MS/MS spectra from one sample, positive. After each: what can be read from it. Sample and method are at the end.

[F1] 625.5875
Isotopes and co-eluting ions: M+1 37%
{"msms": [[112.8561,4],[209.1171,5,"C12H17O3+"],[219.9463,5],[233.7972,5],[271.7801,5],[273.7541,5],[307.3096,34,"C20H39N2+"],[308.2944,100,"C20H38NO+"],[325.3213,34,"C20H41N2O+"],[355.8832,5],[450.2925,6],[484.8190,5],[589.5646,19,"C38H73N2O2+"],[610.7225,5]]}
Result: Tentatively CCCCCCC(O)CCCCCCCCCCC(=O)NCCNC(=O)CCCCCCCCCCC(O)CCCCCC or a related isomer (C38H76N2O4, [M+H]+). Likely class: Fatty Acyls. (p = 0.53). Retention 13.3 min.
Possible structures for C38H76N2O4 [M+H]+ (probability): CCCCCCC(O)CCCCCCCCCCC(=O)NCCNC(=O)CCCCCCCCCCC(O)CCCCCC, p=53%; other, p=47%

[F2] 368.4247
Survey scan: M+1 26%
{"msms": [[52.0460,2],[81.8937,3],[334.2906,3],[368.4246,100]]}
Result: Ion formula probably C25H54N+. Retention 13.4 min.

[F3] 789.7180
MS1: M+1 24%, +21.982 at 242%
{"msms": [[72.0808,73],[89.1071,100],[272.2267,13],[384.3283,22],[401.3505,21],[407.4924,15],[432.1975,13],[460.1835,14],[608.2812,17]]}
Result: Fragments with one fitting formula: 89.1071 C4H13N2+, 72.0808 C4H10N+. Formula: undetermined. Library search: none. Retention 13.4 min.

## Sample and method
Organism or sample type: Homo sapiens
Instrument: Thermo Q Exactive Orbitrap
Material: lung cancer cells
Genotype: wild type
Time: 24 hours
Method: reversed phase C30, positive mode
Strain: A549
Sample: sample source: A549 cell line
Data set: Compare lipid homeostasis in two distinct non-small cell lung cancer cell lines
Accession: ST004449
